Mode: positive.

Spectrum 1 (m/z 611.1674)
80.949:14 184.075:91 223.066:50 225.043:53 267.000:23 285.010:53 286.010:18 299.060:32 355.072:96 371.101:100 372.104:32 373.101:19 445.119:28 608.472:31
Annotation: No annotation. RT 533 s.

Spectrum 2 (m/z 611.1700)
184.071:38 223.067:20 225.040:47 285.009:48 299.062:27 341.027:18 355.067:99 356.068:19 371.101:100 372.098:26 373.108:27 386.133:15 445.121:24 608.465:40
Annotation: Best ion formula, uncertain: C21H28N10O10P+. The call may need more than this one scan. RT 531 s.

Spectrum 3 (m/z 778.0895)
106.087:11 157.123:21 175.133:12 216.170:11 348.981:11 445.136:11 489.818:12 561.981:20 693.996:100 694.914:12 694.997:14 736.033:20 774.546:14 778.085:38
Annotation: Low-mass fragments fit 157.123 C9H17O2+, 106.087 C4H12NO2+. RT 683 s.

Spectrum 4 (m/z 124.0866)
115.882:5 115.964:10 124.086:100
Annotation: Best ion formula, uncertain: C6H10N3+. A better scan would help confirm this. RT 583 s.

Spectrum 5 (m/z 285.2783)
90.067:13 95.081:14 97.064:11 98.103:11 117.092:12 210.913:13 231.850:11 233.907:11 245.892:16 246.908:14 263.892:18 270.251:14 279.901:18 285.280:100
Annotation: Best ion formula, uncertain: C18H37O2+. A better scan would help confirm this. Some main peaks are unassigned, so the spectrum may be mixed. RT 519 s.

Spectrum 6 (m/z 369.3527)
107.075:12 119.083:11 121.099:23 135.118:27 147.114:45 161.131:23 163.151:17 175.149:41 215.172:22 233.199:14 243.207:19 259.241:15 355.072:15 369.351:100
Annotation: Best ion formula, uncertain: C27H45+. RT 682 s.

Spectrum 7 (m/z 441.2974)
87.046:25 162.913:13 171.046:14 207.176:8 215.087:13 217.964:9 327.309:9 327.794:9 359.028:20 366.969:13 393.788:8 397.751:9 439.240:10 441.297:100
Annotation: Ion formula C26H42NaO4+; adduct and structure open. This ion alone may not settle the call. RT 598 s.

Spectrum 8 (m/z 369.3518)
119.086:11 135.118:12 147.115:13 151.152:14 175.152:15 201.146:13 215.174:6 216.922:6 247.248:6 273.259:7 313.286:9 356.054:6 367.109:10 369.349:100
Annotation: Ion formula C27H45+; adduct and structure open. A better scan would help confirm this. RT 683 s.

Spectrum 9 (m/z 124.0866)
80.049:9[C5H6N+ loss of CH4N2] 115.963:5 124.088:100[C6H10N3+ precursor]
Annotation: Ion C6H10N3+, likely [M+H]+ of C6H9N3; structure open. RT 516 s.
Ranked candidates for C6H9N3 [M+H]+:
  benzene-1,3,5-triamine, Nc1cc(N)cc(N)c1 0.14
  benzene-1,2,4-triamine, Nc1ccc(N)c(N)c1 0.06
  benzene-1,2,3-triamine, Nc1cccc(N)c1N 0.04
  not listed 0.76

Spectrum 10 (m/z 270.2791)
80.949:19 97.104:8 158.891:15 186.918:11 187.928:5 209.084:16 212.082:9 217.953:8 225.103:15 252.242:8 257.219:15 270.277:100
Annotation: Best ion formula, uncertain: C17H36NO+. A better scan would help confirm this. RT 498 s.

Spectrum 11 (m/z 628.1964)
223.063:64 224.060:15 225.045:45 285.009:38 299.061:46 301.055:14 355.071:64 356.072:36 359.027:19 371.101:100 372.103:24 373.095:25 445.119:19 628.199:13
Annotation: Reads as siloxane background ion. RT 530 s.

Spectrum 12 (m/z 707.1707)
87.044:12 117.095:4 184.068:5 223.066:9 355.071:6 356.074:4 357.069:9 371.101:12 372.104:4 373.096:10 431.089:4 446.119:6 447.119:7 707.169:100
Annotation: Low-mass fragments fit 87.044 C4H7O2+. RT 597 s.

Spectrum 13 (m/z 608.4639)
87.044:4[C4H7O2+] 104.105:20 117.075:11 124.998:16 184.074:58[C5H15NO4P+] 185.065:5 199.039:6 287.186:6 303.827:4 425.394:8 541.305:4 572.229:5 593.415:9 608.469:100[C32H67NO7P+ precursor]
Annotation: Ion C32H67NO7P+, likely [M+H]+ of C32H66NO7P; structure open. Likely class: Glycerophospholipids. RT 547 s.

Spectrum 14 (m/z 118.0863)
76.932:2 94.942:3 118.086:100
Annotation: Best ion formula, uncertain: C5H12NO2+. RT 624 s.

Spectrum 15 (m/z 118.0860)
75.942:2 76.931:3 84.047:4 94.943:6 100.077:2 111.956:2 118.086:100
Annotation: Best ion formula, uncertain: C5H12NO2+. RT 626 s.

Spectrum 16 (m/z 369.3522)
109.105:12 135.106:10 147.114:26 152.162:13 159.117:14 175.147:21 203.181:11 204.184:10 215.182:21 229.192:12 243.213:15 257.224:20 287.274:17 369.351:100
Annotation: Best ion formula, uncertain: C27H45+. RT 680 s.

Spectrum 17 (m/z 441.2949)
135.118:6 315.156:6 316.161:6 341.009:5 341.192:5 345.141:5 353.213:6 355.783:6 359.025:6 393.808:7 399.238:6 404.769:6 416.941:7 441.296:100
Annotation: Ion formula C26H42NaO4+; adduct and structure open. This ion alone may not settle the call. RT 597 s.

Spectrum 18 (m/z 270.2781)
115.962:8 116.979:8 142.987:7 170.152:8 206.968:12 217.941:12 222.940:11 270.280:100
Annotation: Best ion formula, uncertain: C17H36NO+. A better scan would help confirm this. RT 503 s.

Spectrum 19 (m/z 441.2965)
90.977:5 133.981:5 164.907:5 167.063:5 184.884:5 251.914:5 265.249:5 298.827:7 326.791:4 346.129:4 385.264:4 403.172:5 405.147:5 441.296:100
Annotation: Best ion formula, uncertain: C26H42NaO4+. This ion alone may not settle the call. RT 608 s.

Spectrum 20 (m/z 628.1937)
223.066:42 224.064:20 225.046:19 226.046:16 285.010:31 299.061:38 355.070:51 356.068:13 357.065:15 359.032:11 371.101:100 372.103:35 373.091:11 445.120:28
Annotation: Reads as siloxane background ion. RT 531 s.

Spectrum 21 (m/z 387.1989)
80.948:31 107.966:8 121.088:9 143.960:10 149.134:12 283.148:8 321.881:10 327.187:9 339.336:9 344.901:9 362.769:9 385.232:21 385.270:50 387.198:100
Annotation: Low-mass fragments fit 149.134 C11H17+. RT 674 s.

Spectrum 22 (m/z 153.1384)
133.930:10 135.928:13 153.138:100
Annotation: Best ion formula, uncertain: C9H17N2+. A better scan would help confirm this. RT 662 s.

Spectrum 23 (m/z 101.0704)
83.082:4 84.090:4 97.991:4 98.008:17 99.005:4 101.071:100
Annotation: Best ion formula, uncertain: C4H9N2O+. A better scan would help confirm this. RT 689 s.

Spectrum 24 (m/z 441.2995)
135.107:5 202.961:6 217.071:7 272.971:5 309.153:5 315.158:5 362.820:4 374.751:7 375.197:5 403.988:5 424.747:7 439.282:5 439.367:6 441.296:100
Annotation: Best ion formula, uncertain: C26H42NaO4+. This ion alone may not settle the call. RT 605 s.

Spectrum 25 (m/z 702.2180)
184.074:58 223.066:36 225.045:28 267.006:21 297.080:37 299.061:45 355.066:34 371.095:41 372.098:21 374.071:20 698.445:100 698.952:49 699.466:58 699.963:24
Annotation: Reads as siloxane background ion. A better scan would help confirm this. RT 600 s.

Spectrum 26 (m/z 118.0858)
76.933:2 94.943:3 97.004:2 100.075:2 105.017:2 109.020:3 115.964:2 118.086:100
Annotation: Best ion formula, uncertain: C5H12NO2+. RT 592 s.

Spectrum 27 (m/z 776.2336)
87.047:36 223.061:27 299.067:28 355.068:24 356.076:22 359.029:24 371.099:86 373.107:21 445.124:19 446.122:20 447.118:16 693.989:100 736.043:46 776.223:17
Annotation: Reads as siloxane background ion. A better scan would help confirm this. RT 657 s.

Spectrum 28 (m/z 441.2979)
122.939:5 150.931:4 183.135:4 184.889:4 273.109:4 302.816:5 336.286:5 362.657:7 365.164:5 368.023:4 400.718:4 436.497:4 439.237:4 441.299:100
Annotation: Best ion formula, uncertain: C26H42NaO4+. This ion alone may not settle the call. RT 606 s.

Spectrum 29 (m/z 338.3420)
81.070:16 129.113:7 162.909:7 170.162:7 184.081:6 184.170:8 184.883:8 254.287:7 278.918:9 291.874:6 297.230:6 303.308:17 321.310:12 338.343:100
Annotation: Best ion formula, uncertain: C22H44NO+. RT 542 s.

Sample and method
Species: Mus musculus
Mass spectrometer: maXis
Study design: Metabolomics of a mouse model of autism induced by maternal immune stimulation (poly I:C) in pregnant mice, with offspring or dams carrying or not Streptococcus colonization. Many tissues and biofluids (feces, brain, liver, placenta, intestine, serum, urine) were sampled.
Run details: material: fluid; treatment: saline, no Streptococcus
Project: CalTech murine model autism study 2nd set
